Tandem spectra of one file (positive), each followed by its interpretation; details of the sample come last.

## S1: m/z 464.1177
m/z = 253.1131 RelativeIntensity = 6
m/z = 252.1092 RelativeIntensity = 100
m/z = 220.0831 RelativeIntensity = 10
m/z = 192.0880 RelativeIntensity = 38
Ion formula probably C15H23N5O10P+. Likely class: Purine nucleotides. Confidence 0.86. Eluted at 1.0 min.
Peak formulas, by exact mass: 252.1092 C10H14N5O3+; 220.0831 C9H10N5O2+; 192.0880 C8H10N5O+

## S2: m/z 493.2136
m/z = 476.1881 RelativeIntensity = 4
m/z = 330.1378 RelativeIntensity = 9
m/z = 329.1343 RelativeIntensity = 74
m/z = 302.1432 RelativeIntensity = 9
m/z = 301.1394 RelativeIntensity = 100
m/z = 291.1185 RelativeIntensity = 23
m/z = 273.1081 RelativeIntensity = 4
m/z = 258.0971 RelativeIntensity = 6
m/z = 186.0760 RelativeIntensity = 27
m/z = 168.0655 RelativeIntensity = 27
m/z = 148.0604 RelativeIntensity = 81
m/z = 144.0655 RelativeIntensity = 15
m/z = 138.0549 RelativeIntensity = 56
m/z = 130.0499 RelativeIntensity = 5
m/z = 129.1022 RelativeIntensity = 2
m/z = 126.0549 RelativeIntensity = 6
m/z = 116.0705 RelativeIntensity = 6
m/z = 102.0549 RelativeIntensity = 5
[M+NH4]+ of C19H29N3O11; probably (anNAM)-Ae, CC(=O)NC1C2OCC(O2)C(O)C1OC(C)C(=O)NC(C)C(=O)NC(CCC(=O)O)C(=O)O or a near isomer. Likely class: Carboxylic acids and derivatives. Confidence 0.83. Eluted at 1.2 min.
Possible structures (probability): (anNAM)-Ae, CC(=O)NC1C2OCC(O2)C(O)C1OC(C)C(=O)NC(C)C(=O)NC(CCC(=O)O)C(=O)O as [M+NH4]+, p=83%; (NAM)-Aq, CC(=O)NC1C(O)OC(CO)C(O)C1OC(C)C(=O)NC(C)C(=O)NC(CCC(=O)O)C(N)=O as [M+H]+, p=3%; other, p=14%
Peak formulas, by exact mass: 329.1343 C14H21N2O7+; 301.1394 C13H21N2O6+; 291.1185 C11H19N2O7+; 258.0971 C11H16NO6+; 186.0760 C8H12NO4+; 168.0655 C8H10NO3+; 148.0604 C5H10NO4+; 144.0655 C6H10NO3+; 138.0549 C7H8NO2+; 130.0499 C5H8NO3+; 126.0549 C6H8NO2+; 116.0705 C5H10NO2+; 102.0549 C4H8NO2+

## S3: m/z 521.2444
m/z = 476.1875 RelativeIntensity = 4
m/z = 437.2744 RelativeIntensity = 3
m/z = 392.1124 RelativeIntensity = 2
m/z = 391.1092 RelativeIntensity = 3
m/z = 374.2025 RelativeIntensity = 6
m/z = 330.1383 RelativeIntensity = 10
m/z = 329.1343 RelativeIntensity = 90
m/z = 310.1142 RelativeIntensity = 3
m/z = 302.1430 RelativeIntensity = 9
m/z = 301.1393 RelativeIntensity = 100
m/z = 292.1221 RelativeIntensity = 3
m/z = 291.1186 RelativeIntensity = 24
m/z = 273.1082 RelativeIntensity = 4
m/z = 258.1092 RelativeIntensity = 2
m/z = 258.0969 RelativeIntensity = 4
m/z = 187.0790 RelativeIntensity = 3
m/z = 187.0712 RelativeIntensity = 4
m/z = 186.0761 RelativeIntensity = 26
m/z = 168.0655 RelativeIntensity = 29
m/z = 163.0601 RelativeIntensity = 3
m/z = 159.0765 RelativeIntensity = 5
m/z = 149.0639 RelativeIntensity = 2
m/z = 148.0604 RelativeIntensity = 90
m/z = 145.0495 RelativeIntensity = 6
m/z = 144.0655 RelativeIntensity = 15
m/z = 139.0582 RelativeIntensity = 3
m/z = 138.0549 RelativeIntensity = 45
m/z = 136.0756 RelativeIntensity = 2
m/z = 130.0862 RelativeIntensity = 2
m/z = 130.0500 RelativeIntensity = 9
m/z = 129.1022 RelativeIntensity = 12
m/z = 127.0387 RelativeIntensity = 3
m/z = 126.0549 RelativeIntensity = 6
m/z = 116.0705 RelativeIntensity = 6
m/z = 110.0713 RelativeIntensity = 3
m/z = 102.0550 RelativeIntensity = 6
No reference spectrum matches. Ranked ion formulas (unconfirmed): C21H37N4O11+ (score 0.09, explains 100%). Low-mass fragments fit 168.0655 C8H10NO3+, 144.0655 C6H10NO3+, 138.0549 C7H8NO2+, 130.0500 C5H8NO3+, 126.0549 C6H8NO2+, 116.0705 C5H10NO2+, 102.0550 C4H8NO2+. Eluted at 1.3 min.

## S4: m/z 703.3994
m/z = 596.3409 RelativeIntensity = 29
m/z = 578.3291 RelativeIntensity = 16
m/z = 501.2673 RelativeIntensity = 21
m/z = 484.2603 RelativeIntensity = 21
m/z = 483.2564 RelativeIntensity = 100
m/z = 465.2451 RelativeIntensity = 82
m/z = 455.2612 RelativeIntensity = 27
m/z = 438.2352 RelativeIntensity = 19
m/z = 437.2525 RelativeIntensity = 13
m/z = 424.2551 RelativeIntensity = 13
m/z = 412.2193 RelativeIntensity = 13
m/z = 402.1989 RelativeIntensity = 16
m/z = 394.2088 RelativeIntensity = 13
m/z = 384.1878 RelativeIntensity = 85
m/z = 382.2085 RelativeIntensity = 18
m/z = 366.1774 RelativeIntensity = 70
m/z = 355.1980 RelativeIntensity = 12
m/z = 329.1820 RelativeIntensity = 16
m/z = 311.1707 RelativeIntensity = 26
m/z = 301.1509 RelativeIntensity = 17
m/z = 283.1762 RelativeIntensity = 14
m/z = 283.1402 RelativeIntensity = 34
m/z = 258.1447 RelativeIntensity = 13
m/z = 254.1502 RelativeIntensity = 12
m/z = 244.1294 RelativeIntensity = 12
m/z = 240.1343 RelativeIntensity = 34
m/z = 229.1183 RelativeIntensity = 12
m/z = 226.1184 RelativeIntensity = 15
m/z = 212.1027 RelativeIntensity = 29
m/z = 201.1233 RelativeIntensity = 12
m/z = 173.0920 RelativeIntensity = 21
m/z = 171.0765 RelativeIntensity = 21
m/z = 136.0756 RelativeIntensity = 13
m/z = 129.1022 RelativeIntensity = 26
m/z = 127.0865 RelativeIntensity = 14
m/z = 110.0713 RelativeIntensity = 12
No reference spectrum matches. No formula scored well. Low-mass fragments fit 173.0920 C7H13N2O3+, 171.0765 C7H11N2O3+, 136.0756 C8H10NO+, 127.0865 C6H11N2O+, 110.0713 C5H8N3+. Eluted at 2.2 min.

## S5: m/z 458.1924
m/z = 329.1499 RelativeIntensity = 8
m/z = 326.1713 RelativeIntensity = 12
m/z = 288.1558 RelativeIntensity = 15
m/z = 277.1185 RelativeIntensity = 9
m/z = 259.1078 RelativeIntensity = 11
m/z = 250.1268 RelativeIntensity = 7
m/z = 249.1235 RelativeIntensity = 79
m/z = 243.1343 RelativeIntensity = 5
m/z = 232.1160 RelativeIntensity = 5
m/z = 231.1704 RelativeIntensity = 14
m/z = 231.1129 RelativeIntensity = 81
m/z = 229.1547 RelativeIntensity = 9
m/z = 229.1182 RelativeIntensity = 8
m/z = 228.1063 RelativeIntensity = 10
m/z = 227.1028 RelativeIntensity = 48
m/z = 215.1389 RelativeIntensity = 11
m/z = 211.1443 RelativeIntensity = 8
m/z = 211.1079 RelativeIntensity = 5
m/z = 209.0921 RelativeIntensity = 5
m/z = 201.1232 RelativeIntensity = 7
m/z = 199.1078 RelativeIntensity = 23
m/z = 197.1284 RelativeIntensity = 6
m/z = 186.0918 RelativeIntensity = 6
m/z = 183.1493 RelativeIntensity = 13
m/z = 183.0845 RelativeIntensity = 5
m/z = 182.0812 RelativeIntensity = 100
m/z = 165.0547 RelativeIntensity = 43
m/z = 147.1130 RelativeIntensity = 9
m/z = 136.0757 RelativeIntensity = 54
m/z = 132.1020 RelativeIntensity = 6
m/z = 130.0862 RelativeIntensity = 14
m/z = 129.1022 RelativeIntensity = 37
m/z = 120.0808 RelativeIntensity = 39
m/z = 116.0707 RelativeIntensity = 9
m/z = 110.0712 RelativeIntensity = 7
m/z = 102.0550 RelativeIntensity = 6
[M+H]+ of C23H27N3O7; a weak lead is Glu-Phe-Tyr, NC(CCC(=O)O)C(=O)NC(Cc1ccccc1)C(=O)NC(Cc1ccc(O)cc1)C(=O)O or something close to it. Likely class: Polypeptides. Confidence 0.56. Eluted at 2.3 min.
Possible structures for C23H27N3O7 [M+H]+ (probability): Glu-Phe-Tyr, NC(CCC(=O)O)C(=O)NC(Cc1ccccc1)C(=O)NC(Cc1ccc(O)cc1)C(=O)O, p=56%; other, p=44%
Peak formulas, by exact mass: 329.1499 C18H21N2O4+; 326.1713 C15H24N3O5+; 288.1558 C12H22N3O5+; 277.1185 C14H17N2O4+; 259.1078 C14H15N2O3+; 249.1235 C13H17N2O3+; 243.1343 C11H19N2O4+; 231.1129 C13H15N2O2+; 229.1547 C11H21N2O3+; 229.1182 C10H17N2O4+; 227.1028 C10H15N2O4+; 215.1389 C10H19N2O3+; 211.1443 C11H19N2O2+; 211.1079 C10H15N2O3+; 209.0921 C10H13N2O3+; 201.1232 C9H17N2O3+; 199.1078 C9H15N2O3+; 197.1284 C10H17N2O2+; 186.0918 C12H12NO+; 183.1493 C10H19N2O+; 182.0812 C9H12NO3+; 165.0547 C9H9O3+; 147.1130 C6H15N2O2+; 136.0757 C8H10NO+; 132.1020 C6H14NO2+; 130.0862 C6H12NO2+; 120.0808 C8H10N+; 116.0707 C5H10NO2+; 110.0712 C5H8N3+; 102.0550 C4H8NO2+

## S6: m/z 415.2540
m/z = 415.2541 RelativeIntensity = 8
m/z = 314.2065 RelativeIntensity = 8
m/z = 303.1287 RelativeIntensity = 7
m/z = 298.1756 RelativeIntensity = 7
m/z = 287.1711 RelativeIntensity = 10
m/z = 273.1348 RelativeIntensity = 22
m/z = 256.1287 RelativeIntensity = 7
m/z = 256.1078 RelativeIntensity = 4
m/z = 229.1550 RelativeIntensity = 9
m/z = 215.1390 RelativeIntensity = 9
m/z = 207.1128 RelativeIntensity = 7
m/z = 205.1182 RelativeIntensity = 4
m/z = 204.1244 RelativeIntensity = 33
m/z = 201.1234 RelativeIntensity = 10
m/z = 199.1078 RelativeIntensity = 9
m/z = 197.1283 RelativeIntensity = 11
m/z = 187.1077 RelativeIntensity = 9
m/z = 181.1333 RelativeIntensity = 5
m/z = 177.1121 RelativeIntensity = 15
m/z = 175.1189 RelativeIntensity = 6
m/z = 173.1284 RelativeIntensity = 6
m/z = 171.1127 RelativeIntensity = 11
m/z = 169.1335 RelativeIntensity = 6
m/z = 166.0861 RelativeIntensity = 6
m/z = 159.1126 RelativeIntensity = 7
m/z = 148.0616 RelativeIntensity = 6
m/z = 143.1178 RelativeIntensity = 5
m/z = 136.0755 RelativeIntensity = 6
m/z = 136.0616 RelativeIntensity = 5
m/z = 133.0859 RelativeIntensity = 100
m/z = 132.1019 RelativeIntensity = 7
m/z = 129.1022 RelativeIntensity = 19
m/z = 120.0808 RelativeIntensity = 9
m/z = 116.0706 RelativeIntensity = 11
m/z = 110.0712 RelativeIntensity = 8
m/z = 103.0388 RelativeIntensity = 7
C19H35N4O6+; most likely C19H34N4O6 as [M+H]+. No structure assigned. This scan alone may not settle the call. Confidence 0.77. Eluted at 2.4 min.
Peak formulas, by exact mass: 415.2541 C19H35N4O6+ (precursor); 314.2065 C15H28N3O4+; 298.1756 C14H24N3O4+; 287.1711 C12H23N4O4+; 256.1287 C11H18N3O4+; 229.1550 C11H21N2O3+; 215.1390 C10H19N2O3+; 207.1128 C11H15N2O2+; 205.1182 C8H17N2O4+; 201.1234 C9H17N2O3+; 199.1078 C9H15N2O3+; 197.1283 C10H17N2O2+; 187.1077 C8H15N2O3+; 181.1333 C10H17N2O+; 177.1121 C8H17O4+; 175.1189 C6H15N4O2+; 173.1284 C8H17N2O2+; 171.1127 C8H15N2O2+; 169.1335 C9H17N2O+; 166.0861 C9H12NO2+; 159.1126 C7H15N2O2+; 143.1178 C7H15N2O+; 136.0755 C8H10NO+; 133.0859 C6H13O3+; 132.1019 C6H14NO2+; 120.0808 C8H10N+; 116.0706 C5H10NO2+; 110.0712 C5H8N3+; 103.0388 C4H7O3+

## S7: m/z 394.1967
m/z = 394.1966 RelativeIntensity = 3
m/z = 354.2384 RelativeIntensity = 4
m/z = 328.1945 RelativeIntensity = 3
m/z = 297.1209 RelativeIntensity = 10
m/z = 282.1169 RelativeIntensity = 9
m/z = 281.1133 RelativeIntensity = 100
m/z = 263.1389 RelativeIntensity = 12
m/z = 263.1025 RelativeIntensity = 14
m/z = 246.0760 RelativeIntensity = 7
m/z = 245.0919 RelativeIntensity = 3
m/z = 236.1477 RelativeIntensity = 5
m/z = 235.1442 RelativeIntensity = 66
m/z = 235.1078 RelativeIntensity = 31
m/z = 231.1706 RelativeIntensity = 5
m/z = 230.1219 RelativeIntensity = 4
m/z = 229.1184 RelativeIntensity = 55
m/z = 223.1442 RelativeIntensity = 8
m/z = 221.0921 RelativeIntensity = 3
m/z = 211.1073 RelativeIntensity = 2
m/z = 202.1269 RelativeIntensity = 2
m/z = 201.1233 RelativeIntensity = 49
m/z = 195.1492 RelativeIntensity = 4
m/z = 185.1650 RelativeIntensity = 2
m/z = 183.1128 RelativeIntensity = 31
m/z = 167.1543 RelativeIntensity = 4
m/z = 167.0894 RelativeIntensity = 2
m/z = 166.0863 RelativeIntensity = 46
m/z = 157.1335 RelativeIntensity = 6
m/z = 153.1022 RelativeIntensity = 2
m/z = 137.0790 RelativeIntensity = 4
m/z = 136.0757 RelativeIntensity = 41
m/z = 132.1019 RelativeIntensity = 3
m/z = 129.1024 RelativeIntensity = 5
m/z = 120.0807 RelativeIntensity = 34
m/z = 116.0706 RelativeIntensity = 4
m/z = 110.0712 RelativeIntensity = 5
[M+H]+ of C19H27N3O6; a weak lead is Leu-Asp-Phe, CC(C)CC(N)C(=O)NC(CC(=O)O)C(=O)NC(Cc1ccccc1)C(=O)O or something close to it. Confidence 0.50. Eluted at 2.7 min.
Peak formulas, by exact mass: 394.1966 C19H28N3O6+ (precursor); 281.1133 C13H17N2O5+; 263.1389 C14H19N2O3+; 263.1025 C13H15N2O4+; 246.0760 C13H12NO4+; 235.1442 C13H19N2O2+; 235.1078 C12H15N2O3+; 231.1706 C11H23N2O3+; 229.1184 C10H17N2O4+; 223.1442 C12H19N2O2+; 201.1233 C9H17N2O3+; 195.1492 C11H19N2O+; 183.1128 C9H15N2O2+; 166.0863 C9H12NO2+; 157.1335 C8H17N2O+; 136.0757 C8H10NO+; 120.0807 C8H10N+; 110.0712 C5H8N3+

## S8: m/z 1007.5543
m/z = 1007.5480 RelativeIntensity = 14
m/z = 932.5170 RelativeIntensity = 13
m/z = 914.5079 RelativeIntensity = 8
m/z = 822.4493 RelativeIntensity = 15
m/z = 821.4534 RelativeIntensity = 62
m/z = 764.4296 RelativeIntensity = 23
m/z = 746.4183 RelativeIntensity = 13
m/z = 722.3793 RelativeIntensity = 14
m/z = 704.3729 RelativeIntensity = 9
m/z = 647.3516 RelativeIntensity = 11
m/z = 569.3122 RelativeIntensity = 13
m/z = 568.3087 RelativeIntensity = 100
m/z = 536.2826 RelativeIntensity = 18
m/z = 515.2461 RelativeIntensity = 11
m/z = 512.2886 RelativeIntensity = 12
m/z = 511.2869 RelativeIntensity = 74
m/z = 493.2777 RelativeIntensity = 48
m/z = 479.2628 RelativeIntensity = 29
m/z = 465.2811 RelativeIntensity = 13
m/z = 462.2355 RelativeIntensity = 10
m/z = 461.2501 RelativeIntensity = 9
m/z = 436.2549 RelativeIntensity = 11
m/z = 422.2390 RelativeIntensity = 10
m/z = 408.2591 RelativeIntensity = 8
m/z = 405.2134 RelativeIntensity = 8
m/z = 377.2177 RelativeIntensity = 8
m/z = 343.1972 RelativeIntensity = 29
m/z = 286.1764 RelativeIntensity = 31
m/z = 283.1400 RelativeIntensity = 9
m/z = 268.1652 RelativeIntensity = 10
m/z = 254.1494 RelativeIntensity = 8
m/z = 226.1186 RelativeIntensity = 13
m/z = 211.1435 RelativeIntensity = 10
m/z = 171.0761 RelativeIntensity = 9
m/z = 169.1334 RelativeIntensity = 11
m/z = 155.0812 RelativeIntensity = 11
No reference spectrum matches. No formula scored well. Low-mass fragments fit 171.0761 C7H11N2O3+, 169.1334 C9H17N2O+. Eluted at 2.9 min.

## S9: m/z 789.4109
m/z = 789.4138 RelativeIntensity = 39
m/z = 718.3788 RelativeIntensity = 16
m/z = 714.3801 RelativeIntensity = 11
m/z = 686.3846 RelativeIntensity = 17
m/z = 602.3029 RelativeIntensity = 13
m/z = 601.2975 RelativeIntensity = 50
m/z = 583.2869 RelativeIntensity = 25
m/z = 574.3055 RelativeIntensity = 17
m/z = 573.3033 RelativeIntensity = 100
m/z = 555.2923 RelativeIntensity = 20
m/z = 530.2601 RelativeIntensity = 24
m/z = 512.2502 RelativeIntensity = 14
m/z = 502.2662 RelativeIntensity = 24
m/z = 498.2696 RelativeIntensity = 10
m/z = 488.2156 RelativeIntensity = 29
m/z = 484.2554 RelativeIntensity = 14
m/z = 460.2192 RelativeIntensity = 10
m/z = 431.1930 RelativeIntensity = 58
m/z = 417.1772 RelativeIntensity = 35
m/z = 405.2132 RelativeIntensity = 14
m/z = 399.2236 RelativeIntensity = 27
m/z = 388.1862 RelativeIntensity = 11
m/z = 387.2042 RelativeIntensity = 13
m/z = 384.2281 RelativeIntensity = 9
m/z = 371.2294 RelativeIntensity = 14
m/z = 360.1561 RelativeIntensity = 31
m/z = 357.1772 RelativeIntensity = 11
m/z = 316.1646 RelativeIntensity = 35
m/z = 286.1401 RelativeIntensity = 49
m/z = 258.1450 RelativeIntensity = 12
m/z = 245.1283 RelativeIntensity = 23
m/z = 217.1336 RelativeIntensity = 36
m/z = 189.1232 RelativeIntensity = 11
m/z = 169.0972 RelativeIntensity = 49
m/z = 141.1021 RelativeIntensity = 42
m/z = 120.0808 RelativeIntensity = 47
Ion formula probably C37H57N8O11+. Confidence 0.65. Eluted at 3.6 min.
Peak formulas, by exact mass: 789.4138 C37H57N8O11+ (precursor); 718.3788 C34H52N7O10+ (loss of C3H5NO); 714.3801 C35H52N7O9+ (loss of C2H5NO2); 686.3846 C31H54N6O11+•; 601.2975 C29H41N6O8+; 388.1862 C20H26N3O5+; 384.2281 C22H30N3O3+; 286.1401 C12H20N3O5+; 258.1450 C11H20N3O4+; 245.1283 C14H17N2O2+; 217.1336 C13H17N2O+; 189.1232 C8H17N2O3+; 169.0972 C8H13N2O2+; 141.1021 C7H13N2O+; 120.0808 C8H10N+

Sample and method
Source: Variovorax sp. BK460
Instrument: Q Exactive
Preparation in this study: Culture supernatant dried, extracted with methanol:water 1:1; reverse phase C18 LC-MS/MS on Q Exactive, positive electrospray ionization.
Sample: method: C18 reverse phase, positive mode, Q Exactive; extract: methanol-water (1:1); medium: R2A; strain: Variovorax sp. BK460; material: culture supernatant
Title: Populus trees 153 microbial isolates
